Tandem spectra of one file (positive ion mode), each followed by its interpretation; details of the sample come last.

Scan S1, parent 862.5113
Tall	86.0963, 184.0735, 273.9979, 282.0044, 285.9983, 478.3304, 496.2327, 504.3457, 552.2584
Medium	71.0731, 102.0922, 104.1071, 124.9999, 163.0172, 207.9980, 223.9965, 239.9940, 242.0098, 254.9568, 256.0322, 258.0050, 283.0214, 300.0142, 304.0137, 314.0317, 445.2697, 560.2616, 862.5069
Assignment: Small ions: 104.1071 C5H14NO+, 86.0963 C5H12N+. Possible markers: 104.1071 (choline). Retention time: 18.6 min. CE 32.

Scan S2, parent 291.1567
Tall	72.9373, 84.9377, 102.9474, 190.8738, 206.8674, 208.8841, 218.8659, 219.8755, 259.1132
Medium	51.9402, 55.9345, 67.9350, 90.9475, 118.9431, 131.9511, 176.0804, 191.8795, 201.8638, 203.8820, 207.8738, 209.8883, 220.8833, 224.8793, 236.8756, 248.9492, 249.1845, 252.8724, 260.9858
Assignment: Reads as inorganic or metal-containing ion. The spectrum may be mixed. Retention time: 18.7 min. CE 32.

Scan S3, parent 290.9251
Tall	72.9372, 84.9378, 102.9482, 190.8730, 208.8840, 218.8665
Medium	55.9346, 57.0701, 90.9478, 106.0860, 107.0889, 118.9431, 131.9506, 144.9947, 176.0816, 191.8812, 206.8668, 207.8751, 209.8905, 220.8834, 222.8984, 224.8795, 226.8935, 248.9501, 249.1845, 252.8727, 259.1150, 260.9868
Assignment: Reads as inorganic or metal-containing ion. The spectrum may be mixed. Retention time: 18.7 min. CE 32.

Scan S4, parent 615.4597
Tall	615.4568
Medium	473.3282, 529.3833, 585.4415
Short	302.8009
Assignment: Best ion formula, uncertain: C36H64NaO6+. Another ion of the same compound would help confirm this. Retention time: 18.6 min. CE 32.

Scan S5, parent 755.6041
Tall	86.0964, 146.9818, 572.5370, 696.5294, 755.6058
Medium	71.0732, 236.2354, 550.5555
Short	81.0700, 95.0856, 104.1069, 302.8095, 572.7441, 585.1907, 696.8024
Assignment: Ion C41H85N2NaO6P+, likely [M+Na]+ of C41H85N2O6P; structure open. Retention time: 18.7 min. CE 32.
Fragment ions: 86.0964 C5H12N+ | 146.9818 C2H5NaO4P+ | 236.2354 C14H31NNa+ | 550.5555 C36H72NO2+ | 572.5370 C36H71NNaO2+ | 696.5294 C38H76NNaO6P+ (loss of C3H9N) | 755.6058 C41H85N2NaO6P+ precursor

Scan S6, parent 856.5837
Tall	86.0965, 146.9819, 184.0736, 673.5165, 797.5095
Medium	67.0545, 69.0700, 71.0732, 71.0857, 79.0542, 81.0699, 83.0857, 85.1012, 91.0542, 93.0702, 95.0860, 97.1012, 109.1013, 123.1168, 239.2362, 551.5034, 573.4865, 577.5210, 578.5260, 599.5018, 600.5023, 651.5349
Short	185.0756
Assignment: Ion C48H84NNaO8P+, likely [M+Na]+ of C48H84NO8P; structure open. Retention time: 18.7 min. CE 32.
Fragment ions: 67.0545 C5H7+ | 69.0700 C5H9+ | 71.0857 C5H11+ | 79.0542 C6H7+ | 81.0699 C6H9+ | 83.0857 C6H11+ | 85.1012 C6H13+ | 86.0965 C5H12N+ | 91.0542 C7H7+ | 93.0702 C7H9+ | 95.0860 C7H11+ | 97.1012 C7H13+ | 109.1013 C8H13+ | 123.1168 C9H15+ | 146.9819 C2H5NaO4P+ | 239.2362 C16H31O+ | 577.5210 C37H69O4+ | 797.5095 C45H75NaO8P+ (loss of C3H9N)

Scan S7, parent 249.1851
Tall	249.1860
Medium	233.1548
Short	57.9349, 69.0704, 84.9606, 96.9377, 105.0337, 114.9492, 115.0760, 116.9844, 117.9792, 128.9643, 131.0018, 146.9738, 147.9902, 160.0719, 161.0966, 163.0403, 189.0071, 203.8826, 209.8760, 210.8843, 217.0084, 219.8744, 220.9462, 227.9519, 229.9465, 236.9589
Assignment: Best ion formula, uncertain: C16H25O2+. This spectrum alone may not be enough to confirm it. The spectrum may be mixed. Retention time: 18.7 min. CE 32.

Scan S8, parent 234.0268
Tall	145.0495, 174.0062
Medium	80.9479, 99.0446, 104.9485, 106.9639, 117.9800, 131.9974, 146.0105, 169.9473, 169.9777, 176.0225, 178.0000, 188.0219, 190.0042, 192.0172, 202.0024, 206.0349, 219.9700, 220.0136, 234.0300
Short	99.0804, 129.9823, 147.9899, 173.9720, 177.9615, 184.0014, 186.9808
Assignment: Mass differences fit C2H4O2 to 174.0062. Small ions: 99.0446 C5H7O2+. Ranked ion formulas (unconfirmed): C6H9N3O5P+ 0.09. The spectrum may be mixed. Retention time: 18.6 min. CE 32.

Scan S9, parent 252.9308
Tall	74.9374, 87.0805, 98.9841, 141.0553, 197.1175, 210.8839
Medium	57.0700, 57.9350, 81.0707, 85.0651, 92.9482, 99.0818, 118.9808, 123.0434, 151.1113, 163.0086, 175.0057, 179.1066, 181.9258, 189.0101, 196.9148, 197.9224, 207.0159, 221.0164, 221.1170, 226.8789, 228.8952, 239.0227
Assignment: Mass differences fit C3H6 to 210.8839. The spectrum may be mixed. Retention time: 18.6 min. CE 32.

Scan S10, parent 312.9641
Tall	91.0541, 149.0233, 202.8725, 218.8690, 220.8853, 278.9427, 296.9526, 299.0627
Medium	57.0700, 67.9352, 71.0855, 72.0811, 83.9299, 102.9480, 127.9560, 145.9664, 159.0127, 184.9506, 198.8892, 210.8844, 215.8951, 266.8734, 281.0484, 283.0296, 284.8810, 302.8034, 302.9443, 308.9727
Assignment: Small ions: 91.0541 C7H7+, 72.0811 C4H10N+, 71.0855 C5H11+, 57.0700 C4H9+. Possible markers: 91.0541 (benzyl or tropylium). The spectrum may be mixed. Retention time: 18.6 min. CE 32.

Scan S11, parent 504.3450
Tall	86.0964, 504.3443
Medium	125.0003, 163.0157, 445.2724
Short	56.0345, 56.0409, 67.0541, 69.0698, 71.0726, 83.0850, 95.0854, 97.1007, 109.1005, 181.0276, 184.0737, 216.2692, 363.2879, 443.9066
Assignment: Best ion formula, uncertain: C26H51NO6P+. Likely class: Glycerophospholipids. Retention time: 18.7 min. CE 32.
Fragment ions: 67.0541 C5H7+ | 69.0698 C5H9+ | 83.0850 C6H11+ | 86.0964 C5H12N+ | 95.0854 C7H11+ | 97.1007 C7H13+ | 109.1005 C8H13+ | 125.0003 C2H6O4P+ | 163.0157 C5H8O4P+ | 184.0737 C5H15NO4P+ | 445.2724 C23H42O6P+ (loss of C3H9N) | 504.3443 C26H51NO6P+ precursor

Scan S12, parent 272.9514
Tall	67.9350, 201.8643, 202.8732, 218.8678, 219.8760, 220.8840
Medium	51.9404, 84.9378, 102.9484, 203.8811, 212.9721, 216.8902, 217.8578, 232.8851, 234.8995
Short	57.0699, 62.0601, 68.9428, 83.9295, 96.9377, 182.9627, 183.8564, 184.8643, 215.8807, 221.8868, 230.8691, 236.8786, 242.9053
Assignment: Reads as inorganic or metal-containing ion. The spectrum may be mixed. Retention time: 18.7 min. CE 32.

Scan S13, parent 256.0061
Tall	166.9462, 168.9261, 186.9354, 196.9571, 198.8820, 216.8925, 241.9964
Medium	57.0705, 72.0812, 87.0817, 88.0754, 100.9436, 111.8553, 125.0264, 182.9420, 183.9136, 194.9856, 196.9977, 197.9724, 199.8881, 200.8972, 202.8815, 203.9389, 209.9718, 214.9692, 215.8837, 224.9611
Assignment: Reads as inorganic or metal-containing ion. Retention time: 18.6 min. CE 32.

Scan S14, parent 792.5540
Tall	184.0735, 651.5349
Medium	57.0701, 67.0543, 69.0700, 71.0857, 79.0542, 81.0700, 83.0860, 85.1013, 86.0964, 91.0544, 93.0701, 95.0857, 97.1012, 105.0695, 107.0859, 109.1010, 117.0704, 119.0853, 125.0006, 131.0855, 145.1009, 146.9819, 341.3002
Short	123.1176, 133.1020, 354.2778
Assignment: Best ion formula, uncertain: C45H79NO8P+. Retention time: 18.7 min. CE 32.
Fragment ions: 57.0701 C4H9+ | 67.0543 C5H7+ | 69.0700 C5H9+ | 71.0857 C5H11+ | 79.0542 C6H7+ | 81.0700 C6H9+ | 83.0860 C6H11+ | 85.1013 C6H13+ | 86.0964 C5H12N+ | 91.0544 C7H7+ | 93.0701 C7H9+ | 95.0857 C7H11+ | 97.1012 C7H13+ | 105.0695 C8H9+ | 107.0859 C8H11+ | 109.1010 C8H13+ | 117.0704 C9H9+ | 119.0853 C9H11+ | 123.1176 C9H15+ | 125.0006 C2H6O4P+ | 131.0855 C10H11+ | 133.1020 C10H13+ | 145.1009 C11H13+ | 184.0735 C5H15NO4P+ | 651.5349 C43H71O4+

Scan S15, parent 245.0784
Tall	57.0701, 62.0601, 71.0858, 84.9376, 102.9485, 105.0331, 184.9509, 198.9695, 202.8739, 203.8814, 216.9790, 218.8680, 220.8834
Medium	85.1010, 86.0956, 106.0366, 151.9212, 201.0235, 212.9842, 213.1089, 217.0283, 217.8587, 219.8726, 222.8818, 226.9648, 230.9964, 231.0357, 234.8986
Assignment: Small ions: 85.1010 C6H13+, 71.0858 C5H11+, 62.0601 C2H8NO+, 57.0701 C4H9+. The spectrum may be mixed. Retention time: 18.7 min. CE 32.

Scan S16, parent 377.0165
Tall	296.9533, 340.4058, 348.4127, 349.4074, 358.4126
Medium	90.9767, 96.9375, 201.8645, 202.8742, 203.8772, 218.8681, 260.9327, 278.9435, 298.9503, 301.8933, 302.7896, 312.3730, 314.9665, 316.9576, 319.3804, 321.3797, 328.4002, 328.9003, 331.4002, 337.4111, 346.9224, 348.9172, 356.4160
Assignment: Reads as inorganic or metal-containing ion. This scan alone may not settle the call. Retention time: 18.7 min. CE 32.

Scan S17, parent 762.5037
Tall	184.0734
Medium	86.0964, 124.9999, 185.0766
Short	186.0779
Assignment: Best ion formula, uncertain: C41H74NNaO8P+. The spectrum may be mixed. Retention time: 18.6 min. CE 32.
Fragment ions: 86.0964 C5H12N+

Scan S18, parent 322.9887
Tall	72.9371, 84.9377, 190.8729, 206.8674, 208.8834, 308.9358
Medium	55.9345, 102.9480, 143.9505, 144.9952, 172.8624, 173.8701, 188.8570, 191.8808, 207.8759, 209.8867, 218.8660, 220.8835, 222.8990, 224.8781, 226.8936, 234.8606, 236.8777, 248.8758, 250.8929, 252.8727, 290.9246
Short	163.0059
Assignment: Reads as inorganic or metal-containing ion. The spectrum may be mixed. Retention time: 18.7 min. CE 32.

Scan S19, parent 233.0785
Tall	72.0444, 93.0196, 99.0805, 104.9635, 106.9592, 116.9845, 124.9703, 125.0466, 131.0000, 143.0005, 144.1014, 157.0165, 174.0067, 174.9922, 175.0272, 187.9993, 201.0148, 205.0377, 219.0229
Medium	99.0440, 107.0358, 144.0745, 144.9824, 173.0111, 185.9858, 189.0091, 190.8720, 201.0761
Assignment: Small ions: 99.0805 C6H11O+, 99.0440 C5H7O2+, 72.0444 C3H6NO+. The spectrum may be mixed. Retention time: 18.6 min. CE 32.

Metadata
Instrument: Thermo Q Exactive HF-X Orbitrap
Run type: pooled QC
Sample: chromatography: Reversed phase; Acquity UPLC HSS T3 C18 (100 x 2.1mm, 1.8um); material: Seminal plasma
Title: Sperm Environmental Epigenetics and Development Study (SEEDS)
